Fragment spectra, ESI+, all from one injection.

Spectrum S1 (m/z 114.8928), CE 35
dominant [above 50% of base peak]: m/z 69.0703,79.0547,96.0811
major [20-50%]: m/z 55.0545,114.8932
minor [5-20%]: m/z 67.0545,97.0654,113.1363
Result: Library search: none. No formula scored well. Retention 0.7 min.

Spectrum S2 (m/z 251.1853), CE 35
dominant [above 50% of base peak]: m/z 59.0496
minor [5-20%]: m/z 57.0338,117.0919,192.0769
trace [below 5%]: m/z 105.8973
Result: [M+H]+ of C12H26O5; best candidate, uncertain: Tetrapropylene glycol, CC(O)COC(C)COC(C)COC(C)CO. Likely class: Organooxygen compounds. Estimated probability 0.53. Retention 0.7 min.
Chance of each structure for C12H26O5 [M+H]+: Tetrapropylene glycol, CC(O)COC(C)COC(C)COC(C)CO, p=0.53; CC(O)COC(C)COCC(C)OCC(C)O, p=0.06; 1-[2-[2-(2-hydroxypropoxy)propoxy]propoxy]propan-2-ol, CC(O)COCC(C)OCC(C)OCC(C)O, p=0.05; CC(O)COCC(C)OC(C)COCC(C)O, p=0.05; 3-[3-[3-(3-hydroxypropoxy)propoxy]propoxy]propan-1-ol, OCCCOCCCOCCCOCCCO, p=0.05; something else, p=0.26
Fragment ions: 57.0338 = C3H5O+; 59.0496 = C3H7O+; 117.0919 = C6H13O2+

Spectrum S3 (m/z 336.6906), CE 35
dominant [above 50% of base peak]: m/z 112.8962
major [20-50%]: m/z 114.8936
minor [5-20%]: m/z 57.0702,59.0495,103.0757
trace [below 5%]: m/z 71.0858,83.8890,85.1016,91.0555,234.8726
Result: Likely inorganic or metal-containing ion. Estimated probability 0.80. Retention 0.7 min.

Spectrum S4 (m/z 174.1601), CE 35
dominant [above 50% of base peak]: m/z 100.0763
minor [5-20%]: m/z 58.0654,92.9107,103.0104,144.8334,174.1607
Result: Likely formula C8H19N3O ([M+H]+, ion C8H20N3O+). Likely class: Carboxylic acids and derivatives. Estimated probability 0.72. Retention 0.8 min.
Chance of each structure for C8H19N3O [M+H]+: N-[3-(3-aminopropylamino)propyl]acetamide, CC(=O)NCCCNCCCN, p=0.44; 4-(3-aminopropylamino)-N-methylbutanamide, CNC(=O)CCCNCCCN, p=0.04; N-[1-(3-aminopropylamino)propan-2-yl]acetamide, CC(=O)NC(C)CNCCCN, p=0.03; something else, p=0.49
Fragment ions: 58.0654 = C3H8N+; 100.0763 = C5H10NO+ (C3H10N2 lost); 174.1607 = C8H20N3O+ precursor

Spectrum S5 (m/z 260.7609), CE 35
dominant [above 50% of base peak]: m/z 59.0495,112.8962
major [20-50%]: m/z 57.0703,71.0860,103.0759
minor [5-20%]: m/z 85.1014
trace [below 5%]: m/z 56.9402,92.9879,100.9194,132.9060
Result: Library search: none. No formula scored well. The spectrum may be mixed. Retention 0.8 min.

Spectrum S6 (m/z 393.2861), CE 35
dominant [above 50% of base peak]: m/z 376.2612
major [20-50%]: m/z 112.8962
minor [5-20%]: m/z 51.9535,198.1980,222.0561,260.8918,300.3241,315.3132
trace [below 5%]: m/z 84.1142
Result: [M+NH4]+ of C21H33N3O3; best candidate, uncertain: CC(C)(C)C(=O)Nc1cc(NC(=O)C(C)(C)C)cc(NC(=O)C(C)(C)C)c1. Likely class: Benzene and substituted derivatives. This scan alone may not settle the call. Estimated probability 0.56. Retention 0.8 min.
Chance of each structure for C21H33N3O3 [M+NH4]+: CC(C)(C)C(=O)Nc1cc(NC(=O)C(C)(C)C)cc(NC(=O)C(C)(C)C)c1, p=0.56; something else, p=0.44
Fragment ions: 198.1980 = C11H24N3+; 376.2612 = C21H34N3O3+ (NH3 lost)

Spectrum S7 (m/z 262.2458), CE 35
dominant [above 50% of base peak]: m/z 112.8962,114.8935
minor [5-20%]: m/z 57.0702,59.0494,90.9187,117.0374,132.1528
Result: Composition C15H33O3+; not identified further. The selected precursor is its M+1 isotope peak. The spectrum may be mixed. Retention 0.8 min.

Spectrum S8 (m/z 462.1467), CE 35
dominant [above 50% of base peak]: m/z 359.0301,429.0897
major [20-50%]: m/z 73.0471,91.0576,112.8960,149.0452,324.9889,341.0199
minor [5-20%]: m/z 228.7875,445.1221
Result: Likely siloxane background ion. Estimated probability 0.95. Retention 0.8 min.

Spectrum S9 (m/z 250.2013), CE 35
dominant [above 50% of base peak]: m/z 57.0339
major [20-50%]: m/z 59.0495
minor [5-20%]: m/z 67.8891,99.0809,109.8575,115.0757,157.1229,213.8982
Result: Best ion formula, uncertain: C12H28NO4+. Estimated probability 0.67. Retention 0.8 min.
Chance of each structure for C12H24O4 [M+NH4]+: C=CCOCC(C)OCC(C)OCC(C)O, p=0.31; 2-[2-(2-prop-2-enoxypropoxy)propoxy]propan-1-ol, C=CCOC(C)COC(C)COC(C)CO, p=0.05; something else, p=0.64
Fragment ions: 57.0339 = C3H5O+; 59.0495 = C3H7O+; 99.0809 = C6H11O+; 115.0757 = C6H11O2+; 157.1229 = C9H17O2+ (C3H11NO2 lost)

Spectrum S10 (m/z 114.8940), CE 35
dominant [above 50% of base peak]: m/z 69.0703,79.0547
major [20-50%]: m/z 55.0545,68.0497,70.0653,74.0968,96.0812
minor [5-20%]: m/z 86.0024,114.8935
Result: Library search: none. No formula scored well. Retention 0.8 min.

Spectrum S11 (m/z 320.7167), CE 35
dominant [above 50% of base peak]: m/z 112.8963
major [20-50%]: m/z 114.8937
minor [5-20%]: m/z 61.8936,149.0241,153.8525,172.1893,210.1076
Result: Likely inorganic or metal-containing ion. This scan alone may not settle the call. Estimated probability 0.78. Retention 0.8 min.

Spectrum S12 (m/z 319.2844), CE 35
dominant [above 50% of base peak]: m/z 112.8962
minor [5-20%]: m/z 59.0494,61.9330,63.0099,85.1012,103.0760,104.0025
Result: Composition C18H39O4+; not identified further. This scan alone may not settle the call. Much of the strong signal is not assigned to this ion. The spectrum may be mixed. Retention 0.8 min.

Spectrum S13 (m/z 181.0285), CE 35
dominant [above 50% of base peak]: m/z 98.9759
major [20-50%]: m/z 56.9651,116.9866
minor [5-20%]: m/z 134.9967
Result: Likely inorganic or metal-containing ion. Estimated probability 0.80. Retention 0.8 min.

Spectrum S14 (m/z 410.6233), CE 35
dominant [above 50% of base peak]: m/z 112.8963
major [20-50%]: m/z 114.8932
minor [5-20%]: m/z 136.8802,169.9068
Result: Likely inorganic or metal-containing ion. Estimated probability 0.65. Retention 0.8 min.

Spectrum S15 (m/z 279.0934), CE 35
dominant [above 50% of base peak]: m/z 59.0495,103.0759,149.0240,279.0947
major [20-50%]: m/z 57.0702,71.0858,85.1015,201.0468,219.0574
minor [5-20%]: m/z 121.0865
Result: Best ion formula, uncertain: C18H16OP+. The spectrum may be mixed. Retention 0.8 min.

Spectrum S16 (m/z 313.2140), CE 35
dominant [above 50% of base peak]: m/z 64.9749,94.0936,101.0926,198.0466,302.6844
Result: Composition C16H34KO3+; not identified further. Another ion of the same compound would help confirm this. Much of the strong signal is not assigned to this ion. Retention 0.8 min.

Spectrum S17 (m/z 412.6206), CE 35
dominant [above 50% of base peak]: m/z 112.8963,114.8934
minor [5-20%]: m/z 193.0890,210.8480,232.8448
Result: Likely inorganic or metal-containing ion. Estimated probability 0.65. Retention 0.8 min.

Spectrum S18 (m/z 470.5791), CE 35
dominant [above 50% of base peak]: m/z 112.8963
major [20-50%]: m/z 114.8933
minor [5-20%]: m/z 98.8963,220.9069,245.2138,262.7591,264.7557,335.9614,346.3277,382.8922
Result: Likely inorganic or metal-containing ion. Estimated probability 0.80. Retention 0.8 min.

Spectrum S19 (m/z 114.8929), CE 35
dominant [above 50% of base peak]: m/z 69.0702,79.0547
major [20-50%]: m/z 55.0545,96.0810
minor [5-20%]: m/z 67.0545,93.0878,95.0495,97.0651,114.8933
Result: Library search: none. No formula scored well. Retention 0.8 min.

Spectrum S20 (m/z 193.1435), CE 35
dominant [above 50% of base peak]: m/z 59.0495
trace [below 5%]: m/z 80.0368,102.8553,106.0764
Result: Likely formula C9H20O4 ([M+H]+, ion C9H21O4+). Estimated probability 0.70. Retention 0.8 min.
Fragment ions: 59.0495 = C3H7O+

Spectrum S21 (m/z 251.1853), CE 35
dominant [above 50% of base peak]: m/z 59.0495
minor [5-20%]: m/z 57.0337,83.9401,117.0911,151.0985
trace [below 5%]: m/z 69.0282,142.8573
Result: [M+H]+ of C12H26O5; a weak lead is Tetrapropylene glycol, CC(O)COC(C)COC(C)COC(C)CO or something close to it. Likely class: Organooxygen compounds. Estimated probability 0.51. Retention 0.8 min.
Chance of each structure for C12H26O5 [M+H]+: Tetrapropylene glycol, CC(O)COC(C)COC(C)COC(C)CO, p=0.32; CC(O)COCC(C)OC(C)COCC(C)O, p=0.07; 1-[2-[2-(2-hydroxypropoxy)propoxy]propoxy]propan-2-ol, CC(O)COCC(C)OCC(C)OCC(C)O, p=0.06; 3-[3-[3-(3-hydroxypropoxy)propoxy]propoxy]propan-1-ol, OCCCOCCCOCCCOCCCO, p=0.04; something else, p=0.51
Fragment ions: 57.0337 = C3H5O+; 59.0495 = C3H7O+; 117.0911 = C6H13O2+

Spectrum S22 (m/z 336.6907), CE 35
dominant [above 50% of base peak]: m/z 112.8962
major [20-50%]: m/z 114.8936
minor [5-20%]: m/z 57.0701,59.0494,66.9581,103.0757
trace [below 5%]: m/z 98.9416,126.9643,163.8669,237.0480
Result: Likely inorganic or metal-containing ion. Estimated probability 0.80. Retention 0.8 min.

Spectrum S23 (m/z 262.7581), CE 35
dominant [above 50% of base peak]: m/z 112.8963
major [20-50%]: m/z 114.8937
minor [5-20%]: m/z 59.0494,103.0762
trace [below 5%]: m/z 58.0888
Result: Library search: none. No formula scored well. The spectrum may be mixed. Retention 0.8 min.

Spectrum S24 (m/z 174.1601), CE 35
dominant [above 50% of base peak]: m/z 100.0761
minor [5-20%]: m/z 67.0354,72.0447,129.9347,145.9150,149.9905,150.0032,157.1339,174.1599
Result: [M+H]+ of C8H19N3O; a weak lead is N-[3-(3-aminopropylamino)propyl]acetamide, CC(=O)NCCCNCCCN or something close to it. Likely class: Carboxylic acids and derivatives. Estimated probability 0.51. Retention 0.8 min.
Chance of each structure for C8H19N3O [M+H]+: N-[3-(3-aminopropylamino)propyl]acetamide, CC(=O)NCCCNCCCN, p=0.36; something else, p=0.64
Fragment ions: 72.0447 = C3H6NO+; 100.0761 = C5H10NO+ (C3H10N2 lost); 157.1339 = C8H17N2O+ (NH3 lost); 174.1599 = C8H20N3O+ precursor

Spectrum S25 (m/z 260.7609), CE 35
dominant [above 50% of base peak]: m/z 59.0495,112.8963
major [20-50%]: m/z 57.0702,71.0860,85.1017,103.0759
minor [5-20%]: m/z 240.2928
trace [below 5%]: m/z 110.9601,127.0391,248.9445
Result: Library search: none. No formula scored well. The spectrum may be mixed. Retention 0.8 min.

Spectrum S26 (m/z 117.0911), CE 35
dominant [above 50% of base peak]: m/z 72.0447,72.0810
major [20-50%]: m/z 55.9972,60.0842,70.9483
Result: Composition C6H13O2+; not identified further. May be an in-source fragment. Much of the strong signal is not assigned to this ion. Retention 0.9 min.

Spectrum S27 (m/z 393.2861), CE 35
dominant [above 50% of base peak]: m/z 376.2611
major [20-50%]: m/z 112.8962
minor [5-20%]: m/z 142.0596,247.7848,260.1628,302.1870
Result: Best ion formula, uncertain: C21H37N4O3+. This scan alone may not settle the call. Estimated probability 0.81. Retention 0.9 min.
Fragment ions: 376.2611 = C21H34N3O3+ (NH3 lost)

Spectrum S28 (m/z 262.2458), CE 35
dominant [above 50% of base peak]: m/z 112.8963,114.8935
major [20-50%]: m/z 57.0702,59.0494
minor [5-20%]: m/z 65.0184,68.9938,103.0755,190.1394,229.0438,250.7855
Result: Composition C15H33O3+; not identified further. The selected precursor is its M+1 isotope peak. The spectrum may be mixed. Retention 0.9 min.

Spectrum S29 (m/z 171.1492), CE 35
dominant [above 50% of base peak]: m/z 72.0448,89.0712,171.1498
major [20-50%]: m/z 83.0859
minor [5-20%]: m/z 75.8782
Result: [M+H]+ of C9H18N2O; best candidate, uncertain: 3-Cyclohexyl-1,1-dimethylurea, CN(C)C(=O)NC1CCCCC1. Estimated probability 0.59. Retention 0.9 min.
Chance of each structure for C9H18N2O [M+H]+: 3-Cyclohexyl-1,1-dimethylurea, CN(C)C(=O)NC1CCCCC1, p=0.59; something else, p=0.41
Fragment ions: 72.0448 = C3H6NO+ (C6H13N lost); 83.0859 = C6H11+ (C3H8N2O lost); 89.0712 = C3H9N2O+ (C6H10 lost); 171.1498 = C9H19N2O+ precursor

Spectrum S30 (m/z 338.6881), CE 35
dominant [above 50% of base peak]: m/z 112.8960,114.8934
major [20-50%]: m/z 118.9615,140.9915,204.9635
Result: Likely inorganic or metal-containing ion. Estimated probability 0.65. Retention 0.9 min.

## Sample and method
Organism: Vibrio cholerae
Mass spectrometer: Thermo Fusion Orbitrap
Run details: material: bacterial cells; strain: N16961 background; method: hilic pos; sample source: Bacterial origin; factor: mutanat
Study: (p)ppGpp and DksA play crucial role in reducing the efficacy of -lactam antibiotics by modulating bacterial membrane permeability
